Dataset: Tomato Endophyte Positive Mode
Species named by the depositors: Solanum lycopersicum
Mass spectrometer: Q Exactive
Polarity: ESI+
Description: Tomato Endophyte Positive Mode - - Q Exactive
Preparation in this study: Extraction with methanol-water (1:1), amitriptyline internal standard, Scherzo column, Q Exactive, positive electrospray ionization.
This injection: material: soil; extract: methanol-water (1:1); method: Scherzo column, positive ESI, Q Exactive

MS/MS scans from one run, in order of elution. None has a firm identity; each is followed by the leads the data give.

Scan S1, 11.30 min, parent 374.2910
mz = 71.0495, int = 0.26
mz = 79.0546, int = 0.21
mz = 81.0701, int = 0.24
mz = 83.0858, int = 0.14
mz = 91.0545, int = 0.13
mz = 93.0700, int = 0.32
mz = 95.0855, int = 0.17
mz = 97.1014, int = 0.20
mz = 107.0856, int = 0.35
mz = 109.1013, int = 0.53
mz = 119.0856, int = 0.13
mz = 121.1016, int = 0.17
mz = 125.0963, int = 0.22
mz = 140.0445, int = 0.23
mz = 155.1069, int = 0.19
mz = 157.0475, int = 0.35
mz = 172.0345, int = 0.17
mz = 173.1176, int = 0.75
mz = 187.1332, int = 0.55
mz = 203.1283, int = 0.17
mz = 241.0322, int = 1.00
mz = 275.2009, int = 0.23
Likely formula C20H36O5 ([M+NH4]+, ion C20H40NO5+). (p = 0.93).
Peak assignments: m/z 71.0495 C4H7O+; m/z 79.0546 C6H7+; m/z 81.0701 C6H9+; m/z 83.0858 C6H11+; m/z 91.0545 C7H7+; m/z 93.0700 C7H9+; m/z 95.0855 C7H11+; m/z 97.1014 C7H13+; m/z 107.0856 C8H11+; m/z 109.1013 C8H13+; m/z 119.0856 C9H11+; m/z 121.1016 C9H13+; m/z 125.0963 C8H13O+; m/z 155.1069 C9H15O2+; m/z 173.1176 C9H17O3+; m/z 187.1332 C10H19O3+; m/z 203.1283 C10H19O4+; m/z 275.2009 C18H27O2+ (C2H13NO3 lost)

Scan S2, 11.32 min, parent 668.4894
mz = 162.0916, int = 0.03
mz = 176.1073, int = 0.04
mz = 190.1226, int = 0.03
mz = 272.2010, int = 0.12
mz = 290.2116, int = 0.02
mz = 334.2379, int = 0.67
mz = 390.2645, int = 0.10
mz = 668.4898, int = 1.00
Ranked ion formulas (unconfirmed): C41H66NO6+ 0.79. Under C41H66NO6+: fragments: 390.2645 C23H36NO4+, 334.2379 C20H32NO3+, 272.2010 C18H26NO+, 190.1226 C12H16NO+, 176.1073 C11H14NO+, 162.0916 C10H12NO+. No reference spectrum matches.

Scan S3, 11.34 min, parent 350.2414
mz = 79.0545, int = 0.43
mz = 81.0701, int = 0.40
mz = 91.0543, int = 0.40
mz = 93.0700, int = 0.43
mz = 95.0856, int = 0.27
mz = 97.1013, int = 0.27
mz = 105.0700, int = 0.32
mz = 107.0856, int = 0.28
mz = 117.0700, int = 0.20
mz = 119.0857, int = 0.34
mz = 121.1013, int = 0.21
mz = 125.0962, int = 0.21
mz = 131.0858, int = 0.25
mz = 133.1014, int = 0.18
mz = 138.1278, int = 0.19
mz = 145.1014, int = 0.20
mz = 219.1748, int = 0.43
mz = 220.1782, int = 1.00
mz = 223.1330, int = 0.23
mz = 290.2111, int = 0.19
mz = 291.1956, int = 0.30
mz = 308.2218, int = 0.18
Ion formula probably C21H33O4+. What was isolated is the M+1 isotope of that ion. (p = 0.58)

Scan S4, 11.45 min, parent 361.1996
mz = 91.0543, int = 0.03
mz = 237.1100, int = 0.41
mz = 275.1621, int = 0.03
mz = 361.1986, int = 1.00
Likely formula C19H30O5 ([M+Na]+, ion C19H30NaO5+). A better scan would help confirm this. (p = 0.85).
Peak assignments: m/z 91.0543 C7H7+; m/z 237.1100 C11H18NaO4+; m/z 275.1621 C15H24NaO3+ (C4H6O2 lost); m/z 361.1986 precursor

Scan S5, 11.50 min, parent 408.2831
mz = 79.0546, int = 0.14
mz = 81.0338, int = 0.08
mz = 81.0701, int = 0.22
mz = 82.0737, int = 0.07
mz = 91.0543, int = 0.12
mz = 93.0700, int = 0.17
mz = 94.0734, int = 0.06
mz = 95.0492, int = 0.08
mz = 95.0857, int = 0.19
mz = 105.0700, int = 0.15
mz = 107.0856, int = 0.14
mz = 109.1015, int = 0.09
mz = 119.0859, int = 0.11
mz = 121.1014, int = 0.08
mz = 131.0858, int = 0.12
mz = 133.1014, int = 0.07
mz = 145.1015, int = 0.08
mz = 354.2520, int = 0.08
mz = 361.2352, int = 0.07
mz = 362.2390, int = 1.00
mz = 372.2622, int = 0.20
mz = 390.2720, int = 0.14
The ion is C24H39O5+. What was isolated is the M+1 isotope of that ion. (p = 0.95)

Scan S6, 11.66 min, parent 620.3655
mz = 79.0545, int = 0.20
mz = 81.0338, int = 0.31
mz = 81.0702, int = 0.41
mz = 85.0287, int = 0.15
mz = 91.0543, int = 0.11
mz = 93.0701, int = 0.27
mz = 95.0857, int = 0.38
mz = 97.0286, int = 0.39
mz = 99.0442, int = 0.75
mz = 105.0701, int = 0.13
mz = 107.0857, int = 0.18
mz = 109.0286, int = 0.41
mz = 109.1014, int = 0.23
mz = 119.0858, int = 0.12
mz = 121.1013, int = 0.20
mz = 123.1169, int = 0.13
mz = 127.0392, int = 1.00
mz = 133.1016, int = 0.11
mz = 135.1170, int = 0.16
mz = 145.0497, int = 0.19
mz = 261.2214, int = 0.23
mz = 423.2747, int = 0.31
Tentatively CCC=CCC=CCC=CCCCCCCCC(=O)OCC1OC(CO)(OC2OC(CO)C(O)C(O)C2O)C(O)C1O or a related isomer (C30H50O12, [M+NH4]+). (p = 0.51).
Peak assignments: m/z 79.0545 C6H7+; m/z 81.0338 C5H5O+; m/z 81.0702 C6H9+; m/z 85.0287 C4H5O2+; m/z 91.0543 C7H7+; m/z 93.0701 C7H9+; m/z 95.0857 C7H11+; m/z 97.0286 C5H5O2+; m/z 99.0442 C5H7O2+; m/z 105.0701 C8H9+; m/z 107.0857 C8H11+; m/z 109.0286 C6H5O2+; m/z 109.1014 C8H13+; m/z 119.0858 C9H11+; m/z 121.1013 C9H13+; m/z 123.1169 C9H15+; m/z 127.0392 C6H7O3+; m/z 133.1016 C10H13+; m/z 135.1170 C10H15+; m/z 145.0497 C6H9O4+; m/z 261.2214 C18H29O+; m/z 423.2747 C24H39O6+
Candidates for C30H50O12 [M+NH4]+, with the chance of each: CCC=CCC=CCC=CCCCCCCCC(=O)OCC1OC(CO)(OC2OC(CO)C(O)C(O)C2O)C(O)C1O 0.07; CCC=CCC=CCC=CCCCCCCCC(=O)OCC1OC(OC2(CO)OC(CO)C(O)C2O)C(O)C(O)C1O 0.07; CCC=CCC=CCC=CCCCCCCCC(=O)OCC1(OC2OC(CO)C(O)C(O)C2O)OC(CO)C(O)C1O 0.07; none of these 0.79

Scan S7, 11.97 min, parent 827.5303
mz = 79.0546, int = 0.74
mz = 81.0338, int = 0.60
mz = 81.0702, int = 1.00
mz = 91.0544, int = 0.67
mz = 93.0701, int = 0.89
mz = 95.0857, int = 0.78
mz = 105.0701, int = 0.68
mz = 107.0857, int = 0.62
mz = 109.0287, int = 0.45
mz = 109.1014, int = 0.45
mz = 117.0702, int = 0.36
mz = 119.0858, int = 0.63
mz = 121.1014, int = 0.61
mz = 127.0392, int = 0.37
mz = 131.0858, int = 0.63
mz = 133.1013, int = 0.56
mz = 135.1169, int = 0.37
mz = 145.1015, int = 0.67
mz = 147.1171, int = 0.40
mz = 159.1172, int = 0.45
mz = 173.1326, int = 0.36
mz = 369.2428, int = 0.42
Low-mass fragments fit 173.1326 C13H17+, 159.1172 C12H15+, 147.1171 C11H15+, 145.1015 C11H13+, 135.1169 C10H15+, 133.1013 C10H13+, 131.0858 C10H11+, 127.0392 C6H7O3+, 121.1014 C9H13+, 119.0858 C9H11+, 117.0702 C9H9+, 109.1014 C8H13+, 109.0287 C6H5O2+, 107.0857 C8H11+, 105.0701 C8H9+, 95.0857 C7H11+, 93.0701 C7H9+, 91.0544 C7H7+, 81.0702 C6H9+, 81.0338 C5H5O+, 79.0546 C6H7+. Often a marker: 91.0544 (benzyl or tropylium); isomers are possible. No formula scored well. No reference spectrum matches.

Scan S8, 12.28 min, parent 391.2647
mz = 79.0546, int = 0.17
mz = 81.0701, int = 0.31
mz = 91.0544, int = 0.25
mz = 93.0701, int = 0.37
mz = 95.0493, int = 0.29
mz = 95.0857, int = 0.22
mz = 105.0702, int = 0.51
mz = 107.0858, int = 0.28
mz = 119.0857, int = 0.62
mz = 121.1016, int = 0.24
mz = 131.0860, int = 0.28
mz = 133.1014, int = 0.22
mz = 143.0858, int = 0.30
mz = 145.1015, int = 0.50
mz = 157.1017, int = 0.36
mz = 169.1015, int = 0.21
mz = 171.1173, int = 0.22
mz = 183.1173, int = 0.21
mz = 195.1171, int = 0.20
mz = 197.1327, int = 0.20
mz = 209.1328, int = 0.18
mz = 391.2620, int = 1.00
Ion formula probably C27H35O2+. (p = 0.81).
Peak assignments: m/z 79.0546 C6H7+; m/z 81.0701 C6H9+; m/z 91.0544 C7H7+; m/z 93.0701 C7H9+; m/z 95.0493 C6H7O+; m/z 95.0857 C7H11+; m/z 105.0702 C8H9+; m/z 107.0858 C8H11+; m/z 119.0857 C9H11+; m/z 121.1016 C9H13+; m/z 131.0860 C10H11+; m/z 133.1014 C10H13+; m/z 143.0858 C11H11+; m/z 145.1015 C11H13+; m/z 157.1017 C12H13+; m/z 169.1015 C13H13+; m/z 171.1173 C13H15+; m/z 183.1173 C14H15+; m/z 195.1171 C15H15+; m/z 197.1327 C15H17+; m/z 209.1328 C16H17+; m/z 391.2620 precursor

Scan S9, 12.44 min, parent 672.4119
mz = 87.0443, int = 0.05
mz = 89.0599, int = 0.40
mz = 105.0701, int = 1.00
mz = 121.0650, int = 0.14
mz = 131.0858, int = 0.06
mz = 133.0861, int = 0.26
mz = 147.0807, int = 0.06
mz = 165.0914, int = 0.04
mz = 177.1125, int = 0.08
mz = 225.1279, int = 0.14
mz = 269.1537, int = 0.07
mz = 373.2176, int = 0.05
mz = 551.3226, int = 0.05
Ranked ion formulas (unconfirmed): C38H58NO9+ 0.53. Under C38H58NO9+: main product ions: 551.3226 C30H47O9+, 269.1537 C18H21O2+, 225.1279 C16H17O+, 147.0807 C10H11O+, 131.0858 C10H11+, 121.0650 C8H9O+, 105.0701 C8H9+, 87.0443 C4H7O2+. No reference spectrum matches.

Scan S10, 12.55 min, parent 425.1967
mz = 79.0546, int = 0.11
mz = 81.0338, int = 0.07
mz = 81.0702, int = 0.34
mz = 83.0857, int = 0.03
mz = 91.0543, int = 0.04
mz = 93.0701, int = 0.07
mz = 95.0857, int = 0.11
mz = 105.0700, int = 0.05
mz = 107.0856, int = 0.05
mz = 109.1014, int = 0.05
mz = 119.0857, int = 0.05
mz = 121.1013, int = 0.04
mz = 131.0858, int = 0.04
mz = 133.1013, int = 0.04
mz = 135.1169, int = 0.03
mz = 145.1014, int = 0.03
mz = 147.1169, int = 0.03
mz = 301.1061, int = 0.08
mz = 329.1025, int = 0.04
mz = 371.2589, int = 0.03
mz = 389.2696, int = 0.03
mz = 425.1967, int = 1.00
Ion formula probably C25H29O6+. (p = 0.68).
Peak assignments: m/z 79.0546 C6H7+; m/z 81.0338 C5H5O+; m/z 81.0702 C6H9+; m/z 83.0857 C6H11+; m/z 91.0543 C7H7+; m/z 93.0701 C7H9+; m/z 95.0857 C7H11+; m/z 105.0700 C8H9+; m/z 107.0856 C8H11+; m/z 109.1014 C8H13+; m/z 119.0857 C9H11+; m/z 121.1013 C9H13+; m/z 131.0858 C10H11+; m/z 133.1013 C10H13+; m/z 135.1169 C10H15+; m/z 145.1014 C11H13+; m/z 147.1169 C11H15+; m/z 301.1061 C17H17O5+; m/z 329.1025 C18H17O6+ (C7H12 lost); m/z 425.1967 precursor

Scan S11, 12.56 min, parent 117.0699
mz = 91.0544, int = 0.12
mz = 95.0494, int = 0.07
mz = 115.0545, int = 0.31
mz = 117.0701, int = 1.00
The ion is C9H9+.

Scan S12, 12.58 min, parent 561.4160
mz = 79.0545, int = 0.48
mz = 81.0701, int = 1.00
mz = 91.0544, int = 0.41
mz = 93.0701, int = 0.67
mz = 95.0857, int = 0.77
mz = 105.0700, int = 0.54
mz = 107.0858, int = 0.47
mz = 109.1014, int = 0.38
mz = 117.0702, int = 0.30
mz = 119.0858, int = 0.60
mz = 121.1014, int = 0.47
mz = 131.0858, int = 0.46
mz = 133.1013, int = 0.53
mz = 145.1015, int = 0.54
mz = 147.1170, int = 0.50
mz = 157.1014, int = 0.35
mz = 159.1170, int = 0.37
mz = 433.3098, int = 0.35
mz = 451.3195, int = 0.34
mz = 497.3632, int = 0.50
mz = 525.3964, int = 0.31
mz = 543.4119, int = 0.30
Likely formula C34H56O6 ([M+H]+, ion C34H57O6+). (p = 0.77).
Peak assignments: m/z 79.0545 C6H7+; m/z 81.0701 C6H9+; m/z 91.0544 C7H7+; m/z 93.0701 C7H9+; m/z 95.0857 C7H11+; m/z 105.0700 C8H9+; m/z 107.0858 C8H11+; m/z 109.1014 C8H13+; m/z 117.0702 C9H9+; m/z 119.0858 C9H11+; m/z 121.1014 C9H13+; m/z 131.0858 C10H11+; m/z 133.1013 C10H13+; m/z 145.1015 C11H13+; m/z 147.1170 C11H15+; m/z 157.1014 C12H13+; m/z 159.1170 C12H15+; m/z 497.3632 C32H49O4+ (C2H8O2 lost); m/z 525.3964 C34H53O4+ (2 H2O lost)

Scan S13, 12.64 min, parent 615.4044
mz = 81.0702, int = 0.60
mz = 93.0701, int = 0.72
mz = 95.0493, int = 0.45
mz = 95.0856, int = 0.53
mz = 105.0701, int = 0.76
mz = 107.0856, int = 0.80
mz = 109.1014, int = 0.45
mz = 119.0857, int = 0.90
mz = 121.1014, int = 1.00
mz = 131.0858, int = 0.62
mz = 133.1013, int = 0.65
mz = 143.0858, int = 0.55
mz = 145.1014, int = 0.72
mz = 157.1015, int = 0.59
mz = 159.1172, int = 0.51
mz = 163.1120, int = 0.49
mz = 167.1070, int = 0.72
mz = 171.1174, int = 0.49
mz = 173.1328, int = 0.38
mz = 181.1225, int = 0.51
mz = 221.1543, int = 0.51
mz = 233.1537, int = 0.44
Likely formula C40H54O5 ([M+H]+, ion C40H55O5+). Class: Prenol lipids. A better scan would help confirm this. (p = 0.90).
Peak assignments: m/z 81.0702 C6H9+; m/z 93.0701 C7H9+; m/z 95.0493 C6H7O+; m/z 95.0856 C7H11+; m/z 105.0701 C8H9+; m/z 107.0856 C8H11+; m/z 109.1014 C8H13+; m/z 119.0857 C9H11+; m/z 121.1014 C9H13+; m/z 131.0858 C10H11+; m/z 133.1013 C10H13+; m/z 143.0858 C11H11+; m/z 145.1014 C11H13+; m/z 157.1015 C12H13+; m/z 159.1172 C12H15+; m/z 163.1120 C11H15O+; m/z 167.1070 C10H15O2+; m/z 171.1174 C13H15+; m/z 173.1328 C13H17+; m/z 181.1225 C11H17O2+; m/z 221.1543 C14H21O2+; m/z 233.1537 C15H21O2+

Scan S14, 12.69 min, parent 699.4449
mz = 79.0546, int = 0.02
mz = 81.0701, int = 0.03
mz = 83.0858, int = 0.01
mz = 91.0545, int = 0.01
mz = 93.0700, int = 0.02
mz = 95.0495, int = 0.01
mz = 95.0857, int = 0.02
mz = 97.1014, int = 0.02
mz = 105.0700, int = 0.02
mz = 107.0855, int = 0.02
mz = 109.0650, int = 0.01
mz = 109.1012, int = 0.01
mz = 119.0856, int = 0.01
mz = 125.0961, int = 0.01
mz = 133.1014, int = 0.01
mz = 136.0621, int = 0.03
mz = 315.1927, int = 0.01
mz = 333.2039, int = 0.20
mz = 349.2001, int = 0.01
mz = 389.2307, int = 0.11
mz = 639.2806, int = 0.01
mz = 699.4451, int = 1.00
Ion formula probably C39H64NaO9+. (p = 0.51).
Peak assignments: m/z 79.0546 C6H7+; m/z 81.0701 C6H9+; m/z 91.0545 C7H7+; m/z 93.0700 C7H9+; m/z 95.0495 C6H7O+; m/z 95.0857 C7H11+; m/z 97.1014 C7H13+; m/z 105.0700 C8H9+; m/z 107.0855 C8H11+; m/z 109.1012 C8H13+; m/z 119.0856 C9H11+; m/z 125.0961 C8H13O+; m/z 133.1014 C10H13+; m/z 315.1927 C18H28NaO3+; m/z 333.2039 C18H30NaO4+; m/z 389.2307 C21H34NaO5+; m/z 699.4451 precursor

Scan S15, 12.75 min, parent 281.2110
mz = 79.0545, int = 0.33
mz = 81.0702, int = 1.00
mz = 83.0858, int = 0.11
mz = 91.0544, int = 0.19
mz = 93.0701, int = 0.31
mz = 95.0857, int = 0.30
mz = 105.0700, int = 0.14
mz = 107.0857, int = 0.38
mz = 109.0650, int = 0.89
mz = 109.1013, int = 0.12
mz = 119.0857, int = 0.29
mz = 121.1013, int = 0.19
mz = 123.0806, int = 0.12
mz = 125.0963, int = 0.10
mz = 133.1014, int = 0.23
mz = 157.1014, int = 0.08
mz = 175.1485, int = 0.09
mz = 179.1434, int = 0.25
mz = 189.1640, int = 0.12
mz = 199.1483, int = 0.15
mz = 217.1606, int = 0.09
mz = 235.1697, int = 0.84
Likely formula C17H28O3 ([M+H]+, ion C17H29O3+). (p = 0.89).
Peak assignments: m/z 79.0545 C6H7+; m/z 81.0702 C6H9+; m/z 83.0858 C6H11+; m/z 91.0544 C7H7+; m/z 93.0701 C7H9+; m/z 95.0857 C7H11+; m/z 105.0700 C8H9+; m/z 107.0857 C8H11+; m/z 109.0650 C7H9O+; m/z 109.1013 C8H13+; m/z 119.0857 C9H11+; m/z 121.1013 C9H13+; m/z 123.0806 C8H11O+; m/z 125.0963 C8H13O+; m/z 133.1014 C10H13+; m/z 175.1485 C13H19+; m/z 179.1434 C12H19O+; m/z 189.1640 C14H21+ (C3H8O3 lost); m/z 199.1483 C15H19+ (C2H10O3 lost); m/z 235.1697 C15H23O2+ (C2H6O lost)

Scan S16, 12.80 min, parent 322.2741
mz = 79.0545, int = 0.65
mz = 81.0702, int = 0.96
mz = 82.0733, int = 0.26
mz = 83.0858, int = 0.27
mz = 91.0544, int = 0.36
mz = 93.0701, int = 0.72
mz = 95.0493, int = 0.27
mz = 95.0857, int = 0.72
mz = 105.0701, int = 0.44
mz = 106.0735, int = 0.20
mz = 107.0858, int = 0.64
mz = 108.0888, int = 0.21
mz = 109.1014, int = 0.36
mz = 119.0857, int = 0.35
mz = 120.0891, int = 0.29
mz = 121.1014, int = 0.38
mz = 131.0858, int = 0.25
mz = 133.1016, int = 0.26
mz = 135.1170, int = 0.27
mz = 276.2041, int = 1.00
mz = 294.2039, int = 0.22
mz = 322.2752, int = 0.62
The ion is C20H36NO2+. (p = 1.00).
Peak assignments: m/z 79.0545 C6H7+; m/z 81.0702 C6H9+; m/z 83.0858 C6H11+; m/z 91.0544 C7H7+; m/z 93.0701 C7H9+; m/z 95.0493 C6H7O+; m/z 95.0857 C7H11+; m/z 105.0701 C8H9+; m/z 107.0858 C8H11+; m/z 109.1014 C8H13+; m/z 119.0857 C9H11+; m/z 121.1014 C9H13+; m/z 131.0858 C10H11+; m/z 133.1016 C10H13+; m/z 135.1170 C10H15+; m/z 322.2752 precursor

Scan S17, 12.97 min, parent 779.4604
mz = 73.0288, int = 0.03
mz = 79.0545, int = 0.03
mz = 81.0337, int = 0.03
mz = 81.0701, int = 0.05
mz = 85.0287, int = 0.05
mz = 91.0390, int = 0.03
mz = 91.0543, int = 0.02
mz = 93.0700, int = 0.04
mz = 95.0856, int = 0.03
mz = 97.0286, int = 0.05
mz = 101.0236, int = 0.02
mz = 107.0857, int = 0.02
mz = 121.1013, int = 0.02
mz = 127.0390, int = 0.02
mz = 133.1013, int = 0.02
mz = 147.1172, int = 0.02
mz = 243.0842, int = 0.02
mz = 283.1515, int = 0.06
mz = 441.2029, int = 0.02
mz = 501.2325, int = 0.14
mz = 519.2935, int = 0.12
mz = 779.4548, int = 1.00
Likely formula C40H68O13 ([M+Na]+, ion C40H68NaO13+). (p = 0.79).
Peak assignments: m/z 73.0288 C3H5O2+; m/z 79.0545 C6H7+; m/z 81.0337 C5H5O+; m/z 81.0701 C6H9+; m/z 85.0287 C4H5O2+; m/z 91.0390 C3H7O3+; m/z 91.0543 C7H7+; m/z 93.0700 C7H9+; m/z 95.0856 C7H11+; m/z 97.0286 C5H5O2+; m/z 101.0236 C4H5O3+; m/z 107.0857 C8H11+; m/z 121.1013 C9H13+; m/z 127.0390 C6H7O3+; m/z 133.1013 C10H13+; m/z 147.1172 C11H15+; m/z 243.0842 C9H16NaO6+; m/z 283.1515 C13H24NaO5+; m/z 779.4548 precursor

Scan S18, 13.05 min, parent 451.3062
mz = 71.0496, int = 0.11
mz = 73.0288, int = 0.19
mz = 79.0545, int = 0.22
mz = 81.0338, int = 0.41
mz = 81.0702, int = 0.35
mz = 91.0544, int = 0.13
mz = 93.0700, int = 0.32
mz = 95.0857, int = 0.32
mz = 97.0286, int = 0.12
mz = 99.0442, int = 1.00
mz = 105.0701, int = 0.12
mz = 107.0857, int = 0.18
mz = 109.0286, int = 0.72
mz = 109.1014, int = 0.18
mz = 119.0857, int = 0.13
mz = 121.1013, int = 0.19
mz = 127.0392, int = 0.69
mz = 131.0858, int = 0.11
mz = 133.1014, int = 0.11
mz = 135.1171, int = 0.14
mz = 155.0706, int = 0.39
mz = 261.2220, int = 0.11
Ion formula probably C26H43O6+. (p = 0.79).
Peak assignments: m/z 71.0496 C4H7O+; m/z 73.0288 C3H5O2+; m/z 79.0545 C6H7+; m/z 81.0338 C5H5O+; m/z 81.0702 C6H9+; m/z 91.0544 C7H7+; m/z 93.0700 C7H9+; m/z 95.0857 C7H11+; m/z 97.0286 C5H5O2+; m/z 99.0442 C5H7O2+; m/z 105.0701 C8H9+; m/z 107.0857 C8H11+; m/z 109.0286 C6H5O2+; m/z 109.1014 C8H13+; m/z 119.0857 C9H11+; m/z 121.1013 C9H13+; m/z 127.0392 C6H7O3+; m/z 131.0858 C10H11+; m/z 133.1014 C10H13+; m/z 135.1171 C10H15+; m/z 155.0706 C8H11O3+; m/z 261.2220 C18H29O+

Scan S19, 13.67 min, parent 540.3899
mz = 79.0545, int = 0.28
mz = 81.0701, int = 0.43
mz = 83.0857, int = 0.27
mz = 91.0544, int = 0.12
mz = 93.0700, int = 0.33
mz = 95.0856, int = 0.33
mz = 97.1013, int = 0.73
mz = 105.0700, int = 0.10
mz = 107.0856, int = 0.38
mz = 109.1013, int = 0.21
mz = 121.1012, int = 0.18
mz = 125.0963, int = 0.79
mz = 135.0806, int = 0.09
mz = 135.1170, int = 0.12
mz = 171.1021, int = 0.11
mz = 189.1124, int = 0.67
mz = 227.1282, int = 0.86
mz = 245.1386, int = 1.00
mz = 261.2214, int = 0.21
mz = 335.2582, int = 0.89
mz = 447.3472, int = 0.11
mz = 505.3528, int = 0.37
Ion formula probably C30H54NO7+.
Peak assignments: m/z 79.0545 C6H7+; m/z 81.0701 C6H9+; m/z 83.0857 C6H11+; m/z 91.0544 C7H7+; m/z 93.0700 C7H9+; m/z 95.0856 C7H11+; m/z 97.1013 C7H13+; m/z 105.0700 C8H9+; m/z 107.0856 C8H11+; m/z 109.1013 C8H13+; m/z 121.1012 C9H13+; m/z 125.0963 C8H13O+; m/z 135.0806 C9H11O+; m/z 135.1170 C10H15+; m/z 171.1021 C9H15O3+; m/z 189.1124 C9H17O4+; m/z 227.1282 C12H19O4+; m/z 245.1386 C12H21O5+; m/z 261.2214 C18H29O+; m/z 335.2582 C21H35O3+; m/z 447.3472 C28H47O4+ (C2H7NO3 lost); m/z 505.3528 C30H49O6+ (H2O + NH3 lost)

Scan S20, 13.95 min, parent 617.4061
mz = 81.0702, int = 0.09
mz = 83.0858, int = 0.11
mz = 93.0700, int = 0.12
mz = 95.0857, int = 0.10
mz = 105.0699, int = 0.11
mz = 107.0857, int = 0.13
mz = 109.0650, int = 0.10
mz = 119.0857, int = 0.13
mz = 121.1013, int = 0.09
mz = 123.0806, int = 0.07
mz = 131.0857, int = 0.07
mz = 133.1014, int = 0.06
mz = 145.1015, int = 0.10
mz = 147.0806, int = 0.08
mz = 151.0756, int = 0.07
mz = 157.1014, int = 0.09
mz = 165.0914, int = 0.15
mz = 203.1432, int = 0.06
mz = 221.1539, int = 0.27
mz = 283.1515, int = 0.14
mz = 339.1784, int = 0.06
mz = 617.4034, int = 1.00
Low-mass fragments fit 157.1014 C12H13+, 145.1015 C11H13+, 133.1014 C10H13+, 131.0857 C10H11+, 123.0806 C8H11O+, 121.1013 C9H13+, 119.0857 C9H11+, 109.0650 C7H9O+, 107.0857 C8H11+, 105.0699 C8H9+, 95.0857 C7H11+, 93.0700 C7H9+, 83.0858 C6H11+, 81.0702 C6H9+. No formula scored well. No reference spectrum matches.

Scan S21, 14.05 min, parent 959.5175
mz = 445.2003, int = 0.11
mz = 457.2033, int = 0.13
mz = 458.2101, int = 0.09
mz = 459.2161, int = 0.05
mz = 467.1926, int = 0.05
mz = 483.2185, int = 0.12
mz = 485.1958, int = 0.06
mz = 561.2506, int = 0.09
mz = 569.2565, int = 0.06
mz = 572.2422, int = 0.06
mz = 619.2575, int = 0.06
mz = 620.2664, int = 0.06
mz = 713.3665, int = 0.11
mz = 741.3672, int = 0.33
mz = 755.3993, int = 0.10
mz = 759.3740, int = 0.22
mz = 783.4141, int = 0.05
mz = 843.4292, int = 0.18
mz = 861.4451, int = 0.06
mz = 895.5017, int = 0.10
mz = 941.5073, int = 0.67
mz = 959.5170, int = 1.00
Precursor loses H2O to 941.5073, CH2O2 + H2O to 895.5017. No formula scored well. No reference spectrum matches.

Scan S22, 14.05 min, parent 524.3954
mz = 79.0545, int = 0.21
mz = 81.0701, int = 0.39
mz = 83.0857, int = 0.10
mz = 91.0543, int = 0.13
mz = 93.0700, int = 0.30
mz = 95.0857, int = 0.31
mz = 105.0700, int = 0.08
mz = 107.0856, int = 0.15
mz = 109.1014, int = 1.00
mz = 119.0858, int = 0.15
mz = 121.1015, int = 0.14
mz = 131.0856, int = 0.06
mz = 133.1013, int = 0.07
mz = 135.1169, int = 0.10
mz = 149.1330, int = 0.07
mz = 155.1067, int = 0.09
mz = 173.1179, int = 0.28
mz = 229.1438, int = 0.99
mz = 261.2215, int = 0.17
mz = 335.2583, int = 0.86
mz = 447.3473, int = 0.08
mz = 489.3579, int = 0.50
Ion formula probably C30H54NO6+.
Peak assignments: m/z 79.0545 C6H7+; m/z 81.0701 C6H9+; m/z 83.0857 C6H11+; m/z 91.0543 C7H7+; m/z 93.0700 C7H9+; m/z 95.0857 C7H11+; m/z 105.0700 C8H9+; m/z 107.0856 C8H11+; m/z 109.1014 C8H13+; m/z 119.0858 C9H11+; m/z 121.1015 C9H13+; m/z 131.0856 C10H11+; m/z 133.1013 C10H13+; m/z 135.1169 C10H15+; m/z 149.1330 C11H17+; m/z 155.1067 C9H15O2+; m/z 173.1179 C9H17O3+; m/z 229.1438 C12H21O4+; m/z 261.2215 C18H29O+; m/z 335.2583 C21H35O3+; m/z 447.3473 C28H47O4+ (C2H7NO2 lost); m/z 489.3579 C30H49O5+ (H2O + NH3 lost)
